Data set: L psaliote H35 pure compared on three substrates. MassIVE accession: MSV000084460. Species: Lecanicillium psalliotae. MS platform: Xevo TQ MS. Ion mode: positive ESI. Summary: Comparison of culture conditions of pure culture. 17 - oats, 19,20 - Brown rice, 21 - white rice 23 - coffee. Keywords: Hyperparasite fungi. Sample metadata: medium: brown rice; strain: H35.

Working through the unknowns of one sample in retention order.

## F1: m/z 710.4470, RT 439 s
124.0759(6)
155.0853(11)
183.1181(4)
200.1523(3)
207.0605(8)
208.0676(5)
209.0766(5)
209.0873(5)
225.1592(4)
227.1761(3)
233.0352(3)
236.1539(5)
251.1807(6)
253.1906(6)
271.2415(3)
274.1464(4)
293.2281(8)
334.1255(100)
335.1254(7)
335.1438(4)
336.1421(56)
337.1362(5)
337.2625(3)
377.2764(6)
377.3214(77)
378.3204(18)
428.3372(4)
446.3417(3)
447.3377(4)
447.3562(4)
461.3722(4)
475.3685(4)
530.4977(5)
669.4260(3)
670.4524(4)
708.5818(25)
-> By mass alone: 155.0853 C12H11+, 124.0759 C7H10NO+.

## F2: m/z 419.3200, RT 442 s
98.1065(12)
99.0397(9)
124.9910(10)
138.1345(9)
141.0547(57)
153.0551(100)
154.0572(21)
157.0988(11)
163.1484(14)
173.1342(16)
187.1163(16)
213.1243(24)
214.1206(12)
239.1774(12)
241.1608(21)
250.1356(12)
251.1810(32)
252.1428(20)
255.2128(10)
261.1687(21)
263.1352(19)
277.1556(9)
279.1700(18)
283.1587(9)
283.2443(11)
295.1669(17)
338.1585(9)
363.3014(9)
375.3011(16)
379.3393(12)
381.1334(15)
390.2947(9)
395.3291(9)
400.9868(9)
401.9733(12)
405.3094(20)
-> By mass alone: 163.1484 C12H19+, 153.0551 C8H9O3+.

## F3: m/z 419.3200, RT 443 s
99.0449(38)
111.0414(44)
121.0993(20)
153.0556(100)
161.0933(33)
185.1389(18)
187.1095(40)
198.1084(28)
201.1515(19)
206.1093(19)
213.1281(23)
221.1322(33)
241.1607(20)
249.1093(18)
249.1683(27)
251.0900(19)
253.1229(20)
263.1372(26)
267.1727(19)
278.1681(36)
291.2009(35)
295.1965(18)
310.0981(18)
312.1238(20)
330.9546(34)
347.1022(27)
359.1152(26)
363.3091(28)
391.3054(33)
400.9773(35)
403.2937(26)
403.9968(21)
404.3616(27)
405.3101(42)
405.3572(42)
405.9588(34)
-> By mass alone: 153.0556 C8H9O3+, 99.0449 C5H7O2+.

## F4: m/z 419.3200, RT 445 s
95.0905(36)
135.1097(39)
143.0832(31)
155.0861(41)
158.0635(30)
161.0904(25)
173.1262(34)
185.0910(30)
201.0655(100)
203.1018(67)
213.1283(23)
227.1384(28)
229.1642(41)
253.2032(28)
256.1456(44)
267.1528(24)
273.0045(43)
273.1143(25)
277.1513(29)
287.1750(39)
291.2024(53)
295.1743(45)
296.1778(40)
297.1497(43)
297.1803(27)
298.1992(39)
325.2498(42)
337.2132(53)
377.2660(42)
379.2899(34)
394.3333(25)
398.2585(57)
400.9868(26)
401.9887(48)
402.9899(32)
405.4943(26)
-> By mass alone: 155.0861 C12H11+.

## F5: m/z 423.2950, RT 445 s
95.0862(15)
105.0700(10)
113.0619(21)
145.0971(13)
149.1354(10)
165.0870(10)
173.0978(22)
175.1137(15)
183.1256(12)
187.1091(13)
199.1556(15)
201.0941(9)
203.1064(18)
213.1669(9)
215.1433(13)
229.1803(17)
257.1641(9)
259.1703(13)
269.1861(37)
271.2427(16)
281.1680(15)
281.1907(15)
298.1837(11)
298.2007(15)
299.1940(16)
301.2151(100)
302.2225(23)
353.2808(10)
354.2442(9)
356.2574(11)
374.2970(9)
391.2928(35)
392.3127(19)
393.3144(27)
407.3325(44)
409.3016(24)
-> By mass alone: 145.0971 C6H13N2O2+, 105.0700 C8H9+, 95.0862 C7H11+.

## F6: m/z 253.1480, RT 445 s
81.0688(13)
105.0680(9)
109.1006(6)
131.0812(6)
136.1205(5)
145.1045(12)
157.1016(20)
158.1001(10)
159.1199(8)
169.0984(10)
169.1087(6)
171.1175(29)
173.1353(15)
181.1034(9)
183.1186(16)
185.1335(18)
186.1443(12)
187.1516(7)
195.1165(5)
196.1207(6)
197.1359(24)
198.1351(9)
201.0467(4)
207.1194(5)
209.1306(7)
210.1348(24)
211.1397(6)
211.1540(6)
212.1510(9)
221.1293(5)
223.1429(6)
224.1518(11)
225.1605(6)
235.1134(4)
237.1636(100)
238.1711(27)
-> Not annotated.

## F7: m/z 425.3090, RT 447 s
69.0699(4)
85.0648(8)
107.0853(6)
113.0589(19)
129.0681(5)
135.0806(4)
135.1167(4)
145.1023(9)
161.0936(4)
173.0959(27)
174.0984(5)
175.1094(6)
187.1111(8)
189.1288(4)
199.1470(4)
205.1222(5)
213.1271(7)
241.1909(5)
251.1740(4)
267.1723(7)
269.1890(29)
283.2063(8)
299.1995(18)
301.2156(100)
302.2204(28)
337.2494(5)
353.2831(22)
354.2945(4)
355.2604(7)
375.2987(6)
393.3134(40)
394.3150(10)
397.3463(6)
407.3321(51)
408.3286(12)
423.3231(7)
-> By mass alone: 107.0853 C8H11+, 85.0648 C5H9O+.

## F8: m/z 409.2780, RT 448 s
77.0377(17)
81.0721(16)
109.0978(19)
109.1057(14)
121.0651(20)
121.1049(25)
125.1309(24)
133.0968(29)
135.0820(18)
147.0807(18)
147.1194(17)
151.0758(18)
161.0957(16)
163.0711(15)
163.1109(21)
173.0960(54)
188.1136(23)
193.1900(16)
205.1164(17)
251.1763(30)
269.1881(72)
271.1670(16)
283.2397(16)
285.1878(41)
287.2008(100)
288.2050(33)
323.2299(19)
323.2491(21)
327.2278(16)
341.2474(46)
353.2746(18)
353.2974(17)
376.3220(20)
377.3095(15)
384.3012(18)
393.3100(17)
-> By mass alone: 133.0968 C5H13N2O2+, 121.0651 C8H9O+.

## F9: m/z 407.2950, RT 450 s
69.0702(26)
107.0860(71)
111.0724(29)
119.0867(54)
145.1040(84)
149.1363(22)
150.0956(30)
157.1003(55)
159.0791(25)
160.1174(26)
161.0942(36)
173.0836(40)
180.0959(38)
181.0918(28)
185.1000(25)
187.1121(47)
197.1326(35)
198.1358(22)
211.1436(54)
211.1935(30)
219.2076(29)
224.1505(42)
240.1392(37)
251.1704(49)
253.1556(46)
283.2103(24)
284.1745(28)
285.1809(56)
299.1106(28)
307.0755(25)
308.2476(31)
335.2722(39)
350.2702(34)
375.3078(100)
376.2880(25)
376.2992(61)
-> By mass alone: 107.0860 C8H11+, 69.0702 C5H9+.

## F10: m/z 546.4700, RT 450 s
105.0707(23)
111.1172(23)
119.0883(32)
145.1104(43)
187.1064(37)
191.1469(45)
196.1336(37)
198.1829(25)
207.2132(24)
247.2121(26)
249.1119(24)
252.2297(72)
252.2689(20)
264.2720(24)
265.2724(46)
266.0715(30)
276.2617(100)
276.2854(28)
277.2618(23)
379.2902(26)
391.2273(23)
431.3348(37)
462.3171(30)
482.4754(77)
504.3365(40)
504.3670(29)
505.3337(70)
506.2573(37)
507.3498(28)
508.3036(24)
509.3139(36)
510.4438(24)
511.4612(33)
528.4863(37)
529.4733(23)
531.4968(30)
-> By mass alone: 111.1172 C8H15+, 105.0707 C8H9+.

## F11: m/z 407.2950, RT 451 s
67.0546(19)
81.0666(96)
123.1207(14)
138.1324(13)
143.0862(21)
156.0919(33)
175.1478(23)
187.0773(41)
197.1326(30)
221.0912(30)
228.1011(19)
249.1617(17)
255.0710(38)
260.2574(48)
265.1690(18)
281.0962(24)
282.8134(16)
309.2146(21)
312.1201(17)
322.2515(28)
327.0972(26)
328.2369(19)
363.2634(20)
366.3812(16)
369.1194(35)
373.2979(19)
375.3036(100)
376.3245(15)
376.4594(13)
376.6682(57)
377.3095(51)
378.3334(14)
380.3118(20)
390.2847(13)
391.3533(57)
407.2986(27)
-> By mass alone: 143.0862 C11H11+, 67.0546 C5H7+.

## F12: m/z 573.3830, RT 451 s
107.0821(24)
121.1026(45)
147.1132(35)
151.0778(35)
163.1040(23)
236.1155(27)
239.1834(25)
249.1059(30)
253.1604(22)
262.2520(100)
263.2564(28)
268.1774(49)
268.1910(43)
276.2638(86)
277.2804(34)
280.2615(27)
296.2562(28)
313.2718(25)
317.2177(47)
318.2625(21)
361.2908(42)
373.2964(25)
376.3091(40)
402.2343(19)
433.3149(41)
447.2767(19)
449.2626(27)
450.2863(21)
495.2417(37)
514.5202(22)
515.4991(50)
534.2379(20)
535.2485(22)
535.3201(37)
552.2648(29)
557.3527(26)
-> By mass alone: 147.1132 C6H15N2O2+, 107.0821 C3H11N2O2+.

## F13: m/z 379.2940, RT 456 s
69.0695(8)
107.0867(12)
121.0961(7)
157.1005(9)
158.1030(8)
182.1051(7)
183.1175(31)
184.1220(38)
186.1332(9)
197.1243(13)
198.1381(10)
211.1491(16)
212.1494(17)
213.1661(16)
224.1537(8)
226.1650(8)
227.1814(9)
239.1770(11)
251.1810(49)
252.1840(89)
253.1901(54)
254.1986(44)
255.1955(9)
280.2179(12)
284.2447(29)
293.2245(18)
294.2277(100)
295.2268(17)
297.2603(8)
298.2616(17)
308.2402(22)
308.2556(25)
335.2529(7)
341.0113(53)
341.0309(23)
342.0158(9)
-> By mass alone: 69.0695 C5H9+.

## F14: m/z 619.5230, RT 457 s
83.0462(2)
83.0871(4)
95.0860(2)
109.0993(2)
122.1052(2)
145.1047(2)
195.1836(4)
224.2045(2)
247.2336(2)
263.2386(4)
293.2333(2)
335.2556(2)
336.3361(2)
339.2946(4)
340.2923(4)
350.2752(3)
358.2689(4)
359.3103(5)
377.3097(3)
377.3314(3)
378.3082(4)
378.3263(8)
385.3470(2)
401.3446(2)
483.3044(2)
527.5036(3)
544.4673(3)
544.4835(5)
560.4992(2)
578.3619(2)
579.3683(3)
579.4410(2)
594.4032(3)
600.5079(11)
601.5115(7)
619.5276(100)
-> Mass differences fit H2O to 601.5115. By mass alone: 95.0860 C7H11+.

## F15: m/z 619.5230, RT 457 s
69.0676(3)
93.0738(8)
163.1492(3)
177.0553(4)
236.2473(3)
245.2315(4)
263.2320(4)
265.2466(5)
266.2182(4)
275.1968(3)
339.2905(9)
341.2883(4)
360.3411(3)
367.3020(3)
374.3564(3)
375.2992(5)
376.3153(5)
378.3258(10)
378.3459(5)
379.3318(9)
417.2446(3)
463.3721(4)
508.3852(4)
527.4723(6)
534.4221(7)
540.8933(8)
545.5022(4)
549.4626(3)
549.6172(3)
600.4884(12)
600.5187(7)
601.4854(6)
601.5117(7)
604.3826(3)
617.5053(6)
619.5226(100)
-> Mass differences fit H2O to 601.5117. By mass alone: 163.1492 C12H19+.
